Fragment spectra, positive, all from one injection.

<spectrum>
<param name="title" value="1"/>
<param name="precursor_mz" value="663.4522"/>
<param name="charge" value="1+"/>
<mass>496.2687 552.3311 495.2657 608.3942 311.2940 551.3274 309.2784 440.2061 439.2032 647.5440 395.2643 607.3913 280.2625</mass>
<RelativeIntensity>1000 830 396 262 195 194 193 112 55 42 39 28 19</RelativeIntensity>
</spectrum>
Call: Composition C42H64O4P+; not identified further. RT = 62.0 min

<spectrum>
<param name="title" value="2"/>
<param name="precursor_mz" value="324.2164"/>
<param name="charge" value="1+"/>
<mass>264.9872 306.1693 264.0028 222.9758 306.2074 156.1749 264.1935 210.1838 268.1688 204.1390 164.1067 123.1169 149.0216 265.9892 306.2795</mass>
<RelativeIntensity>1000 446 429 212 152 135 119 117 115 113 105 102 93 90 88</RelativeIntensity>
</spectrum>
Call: Ion formula probably C18H30NO4+. A better scan would help confirm this. RT = 62.0 min

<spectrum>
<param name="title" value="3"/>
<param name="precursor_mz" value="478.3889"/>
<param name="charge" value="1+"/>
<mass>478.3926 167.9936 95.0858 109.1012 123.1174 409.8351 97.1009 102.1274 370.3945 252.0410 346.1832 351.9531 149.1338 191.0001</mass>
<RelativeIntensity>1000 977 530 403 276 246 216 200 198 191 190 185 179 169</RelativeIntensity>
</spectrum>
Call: Small ions: 123.1174 C9H15+, 109.1012 C8H13+, 102.1274 C6H16N+, 97.1009 C7H13+, 95.0858 C7H11+. RT = 62.2 min

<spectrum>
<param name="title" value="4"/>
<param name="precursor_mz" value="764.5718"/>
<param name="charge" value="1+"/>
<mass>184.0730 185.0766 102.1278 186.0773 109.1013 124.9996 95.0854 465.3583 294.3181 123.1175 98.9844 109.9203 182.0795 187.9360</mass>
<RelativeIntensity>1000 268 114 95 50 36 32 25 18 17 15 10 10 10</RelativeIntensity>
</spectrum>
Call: Small ions: 109.1013 C8H13+, 102.1278 C6H16N+. RT = 62.2 min

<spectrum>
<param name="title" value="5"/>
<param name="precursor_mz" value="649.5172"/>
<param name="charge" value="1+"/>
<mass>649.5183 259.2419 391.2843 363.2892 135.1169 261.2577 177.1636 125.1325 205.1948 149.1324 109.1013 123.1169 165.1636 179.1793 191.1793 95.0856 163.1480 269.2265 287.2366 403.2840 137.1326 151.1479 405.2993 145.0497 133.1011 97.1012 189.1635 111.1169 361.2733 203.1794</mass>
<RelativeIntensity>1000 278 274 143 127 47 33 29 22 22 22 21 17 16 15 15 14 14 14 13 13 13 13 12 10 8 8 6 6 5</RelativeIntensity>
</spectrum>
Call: Small ions: 165.1636 C12H21+, 163.1480 C12H19+, 149.1324 C11H17+, 135.1169 C10H15+, 125.1325 C9H17+, 123.1169 C9H15+, 109.1013 C8H13+, 95.0856 C7H11+. Tentative formulas, best first: C43H69O4+ (score 0.39, explains 100%). RT = 62.3 min

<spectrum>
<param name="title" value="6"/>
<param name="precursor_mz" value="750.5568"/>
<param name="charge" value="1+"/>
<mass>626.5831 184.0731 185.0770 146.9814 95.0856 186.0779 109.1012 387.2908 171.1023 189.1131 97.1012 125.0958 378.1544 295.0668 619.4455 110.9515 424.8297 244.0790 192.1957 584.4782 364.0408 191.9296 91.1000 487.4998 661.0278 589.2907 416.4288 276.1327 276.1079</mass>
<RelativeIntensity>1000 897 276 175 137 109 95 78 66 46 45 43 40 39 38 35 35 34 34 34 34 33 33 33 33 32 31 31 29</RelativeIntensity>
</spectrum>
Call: Small ions: 171.1023 C9H15O3+, 109.1012 C8H13+, 95.0856 C7H11+. RT = 62.4 min

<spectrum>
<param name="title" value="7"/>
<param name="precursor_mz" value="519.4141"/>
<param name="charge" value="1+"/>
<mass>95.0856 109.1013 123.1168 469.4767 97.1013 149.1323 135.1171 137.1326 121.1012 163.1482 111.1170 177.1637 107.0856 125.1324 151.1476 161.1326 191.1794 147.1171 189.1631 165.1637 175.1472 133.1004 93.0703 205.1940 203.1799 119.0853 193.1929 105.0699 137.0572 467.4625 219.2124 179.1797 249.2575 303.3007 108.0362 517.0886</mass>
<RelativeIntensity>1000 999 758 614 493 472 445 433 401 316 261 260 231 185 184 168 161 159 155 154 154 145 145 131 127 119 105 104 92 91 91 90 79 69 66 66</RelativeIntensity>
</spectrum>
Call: Tentative formulas, best first: C31H55N2O4+ (score 0.52, explains 93%). If C31H55N2O4+: assigned ions: 303.3007 C17H39N2O2+, 249.2575 C18H33+, 205.1940 C15H25+, 203.1799 C15H23+, 191.1794 C14H23+, 189.1631 C14H21+, 179.1797 C13H23+, 177.1637 C13H21+, 175.1472 C13H19+, 165.1637 C12H21+, 163.1482 C12H19+, 161.1326 C12H17+, 151.1476 C11H19+, 149.1323 C11H17+, 147.1171 C11H15+, 137.1326 C10H17+, 135.1171 C10H15+, 133.1004 C10H13+, 125.1324 C9H17+, 123.1168 C9H15+, 121.1012 C9H13+, 119.0853 C9H11+, 111.1170 C8H15+, 109.1013 C8H13+, 107.0856 C8H11+, 105.0699 C8H9+, 97.1013 C7H13+, 95.0856 C7H11+, 93.0703 C7H9+. RT = 62.4 min

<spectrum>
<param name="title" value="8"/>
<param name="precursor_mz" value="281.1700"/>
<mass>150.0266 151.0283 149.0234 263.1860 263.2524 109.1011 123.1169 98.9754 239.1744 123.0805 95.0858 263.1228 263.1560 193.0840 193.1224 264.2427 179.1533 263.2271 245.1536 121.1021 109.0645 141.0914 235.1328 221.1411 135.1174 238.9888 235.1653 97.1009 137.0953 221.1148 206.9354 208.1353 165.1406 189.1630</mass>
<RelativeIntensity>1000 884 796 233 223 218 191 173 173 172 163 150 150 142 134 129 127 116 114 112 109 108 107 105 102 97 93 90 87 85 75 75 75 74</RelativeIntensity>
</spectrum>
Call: Small ions: 135.1174 C10H15+, 123.1169 C9H15+, 121.1021 C9H13+, 109.1011 C8H13+, 95.0858 C7H11+. RT = 62.5 min

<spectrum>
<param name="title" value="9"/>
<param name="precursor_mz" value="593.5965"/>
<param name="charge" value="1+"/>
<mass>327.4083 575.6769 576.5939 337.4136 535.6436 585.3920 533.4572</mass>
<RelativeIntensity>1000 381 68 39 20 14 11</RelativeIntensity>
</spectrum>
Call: Composition C38H77N2O2+; not identified further. A better scan would help confirm this. RT = 62.6 min

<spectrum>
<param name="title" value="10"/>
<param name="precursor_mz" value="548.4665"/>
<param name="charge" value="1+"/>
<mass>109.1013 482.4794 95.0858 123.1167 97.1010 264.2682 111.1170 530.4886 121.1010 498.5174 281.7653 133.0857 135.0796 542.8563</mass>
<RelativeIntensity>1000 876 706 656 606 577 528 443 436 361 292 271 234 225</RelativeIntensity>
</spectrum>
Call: Ion formula probably C34H62NO4+. Confidence 0.70. RT = 62.6 min.
Assigned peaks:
  95.0858 C7H11+
  97.1010 C7H13+
  109.1013 C8H13+
  111.1170 C8H15+
  121.1010 C9H13+
  123.1167 C9H15+
  135.0796 C9H11O+
  264.2682 C18H34N+

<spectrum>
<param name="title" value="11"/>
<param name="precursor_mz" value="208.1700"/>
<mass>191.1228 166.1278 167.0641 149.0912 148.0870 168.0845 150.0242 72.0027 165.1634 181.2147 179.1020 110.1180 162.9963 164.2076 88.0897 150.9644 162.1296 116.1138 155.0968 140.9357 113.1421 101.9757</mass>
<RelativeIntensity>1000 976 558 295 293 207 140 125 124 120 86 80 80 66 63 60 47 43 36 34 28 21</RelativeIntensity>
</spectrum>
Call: Mass differences fit HNCO to 165.1634. Small ions: 165.1634 C12H21+. RT = 62.7 min

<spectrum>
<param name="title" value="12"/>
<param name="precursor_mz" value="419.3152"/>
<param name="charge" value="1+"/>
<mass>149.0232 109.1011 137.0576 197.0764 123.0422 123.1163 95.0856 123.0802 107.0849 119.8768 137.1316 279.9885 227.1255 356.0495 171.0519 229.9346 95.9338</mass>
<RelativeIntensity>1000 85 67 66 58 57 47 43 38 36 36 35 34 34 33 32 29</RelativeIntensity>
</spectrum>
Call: Tentatively Diisononyl phthalate, CC(C)CCCCCCOC(=O)c1ccccc1C(=O)OCCCCCCC(C)C or a related isomer (C26H42O4, [M+H]+). Likely class: Benzene and substituted derivatives. Confidence 0.60. RT = 62.8 min.
Assigned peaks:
  95.0856 C7H11+
  109.1011 C8H13+
  123.0802 C8H11O+
  123.1163 C9H15+
  149.0232 C8H5O3+
Ranked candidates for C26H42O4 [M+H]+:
  Diisononyl phthalate, CC(C)CCCCCCOC(=O)c1ccccc1C(=O)OCCCCCCC(C)C, p=60%
  Octyl decyl phthalate, CCCCCCCCCCOC(=O)c1ccccc1C(=O)OCCCCCCCC, p=3%
  Dinonyl phthalate, CCCCCCCCCOC(=O)c1ccccc1C(=O)OCCCCCCCCC, p=3%
  none of these, p=34%

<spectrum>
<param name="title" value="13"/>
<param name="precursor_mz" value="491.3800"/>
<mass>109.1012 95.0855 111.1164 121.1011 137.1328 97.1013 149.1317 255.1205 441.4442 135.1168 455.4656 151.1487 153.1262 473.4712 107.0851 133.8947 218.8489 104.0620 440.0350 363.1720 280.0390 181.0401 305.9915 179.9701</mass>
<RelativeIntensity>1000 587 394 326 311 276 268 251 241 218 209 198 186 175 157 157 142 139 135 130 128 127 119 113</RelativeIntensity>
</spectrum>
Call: Small ions: 151.1487 C11H19+, 149.1317 C11H17+, 137.1328 C10H17+, 135.1168 C10H15+, 121.1011 C9H13+, 111.1164 C8H15+, 109.1012 C8H13+, 107.0851 C8H11+, 97.1013 C7H13+, 95.0855 C7H11+. RT = 62.9 min

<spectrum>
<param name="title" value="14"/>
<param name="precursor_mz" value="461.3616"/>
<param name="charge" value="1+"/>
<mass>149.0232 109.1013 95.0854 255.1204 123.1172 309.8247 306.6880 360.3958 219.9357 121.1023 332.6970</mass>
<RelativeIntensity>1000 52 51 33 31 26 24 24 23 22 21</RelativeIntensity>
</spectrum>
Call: C29H49O4+; most likely C29H48O4 as [M+H]+. No structure assigned. Likely class: Benzene and substituted derivatives. Confidence 0.90. RT = 63.0 min.
Assigned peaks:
  95.0854 C7H11+
  109.1013 C8H13+
  149.0232 C8H5O3+
Ranked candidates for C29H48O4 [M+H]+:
  1-O-decyl 2-O-undecyl benzene-1,2-dicarboxylate, CCCCCCCCCCCOC(=O)c1ccccc1C(=O)OCCCCCCCCCC, p=19%
  2-henicosoxycarbonylbenzoic acid, CCCCCCCCCCCCCCCCCCCCCOC(=O)c1ccccc1C(=O)O, p=7%
  1-O-decyl 2-O-(9-methyldecyl) benzene-1,2-dicarboxylate, CCCCCCCCCCOC(=O)c1ccccc1C(=O)OCCCCCCCCC(C)C, p=3%
  none of these, p=71%

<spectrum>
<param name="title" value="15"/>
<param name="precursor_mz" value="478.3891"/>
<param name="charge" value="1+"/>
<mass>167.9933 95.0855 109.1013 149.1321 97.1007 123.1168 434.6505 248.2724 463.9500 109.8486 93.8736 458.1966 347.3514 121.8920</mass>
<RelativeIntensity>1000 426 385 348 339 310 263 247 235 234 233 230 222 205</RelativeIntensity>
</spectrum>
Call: Ion formula probably C29H52NO4+. RT = 63.2 min

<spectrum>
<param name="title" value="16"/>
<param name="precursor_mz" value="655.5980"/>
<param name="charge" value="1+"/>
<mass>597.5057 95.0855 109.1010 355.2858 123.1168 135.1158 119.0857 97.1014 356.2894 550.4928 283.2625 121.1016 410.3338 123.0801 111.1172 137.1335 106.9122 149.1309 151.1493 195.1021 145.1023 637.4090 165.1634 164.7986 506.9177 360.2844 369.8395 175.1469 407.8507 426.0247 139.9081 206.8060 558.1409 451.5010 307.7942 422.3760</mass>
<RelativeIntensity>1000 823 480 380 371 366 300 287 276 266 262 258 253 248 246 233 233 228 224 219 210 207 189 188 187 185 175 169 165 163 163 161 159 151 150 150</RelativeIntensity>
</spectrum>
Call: Small ions: 165.1634 C12H21+, 137.1335 C10H17+, 123.1168 C9H15+, 121.1016 C9H13+, 119.0857 C9H11+, 111.1172 C8H15+, 109.1010 C8H13+, 97.1014 C7H13+, 95.0855 C7H11+. RT = 63.3 min

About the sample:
Sample origin: Mus musculus; MERS coronavirus
MS platform: LTQ Orbitrap Velos
Study design: Lipidomics of lungs from hDPP4 transgenic mice infected with mouse-adapted icMERS-CoV at two doses, compared with mock-infected controls, sampled on days 2, 4 and 7. The study is part of a multi-omics compendium of host responses to viral infection.
Preparation in this study: MPLEx chloroform/methanol extraction of lung homogenate; lipid (organic) phase analysed by LC-MS/MS on an LTQ Orbitrap Velos, positive mode, HSS T3 column.
Sample metadata: method: lipidomics LC-MS/MS positive mode, LTQ Orbitrap Velos, HSS T3; dose: 5x10^4 pfu; time: day 7; material: lung; strain: C57BL/6J-hDPP4; treatment: icMERS-CoV MA1 infection, 5x10^4 pfu
Study: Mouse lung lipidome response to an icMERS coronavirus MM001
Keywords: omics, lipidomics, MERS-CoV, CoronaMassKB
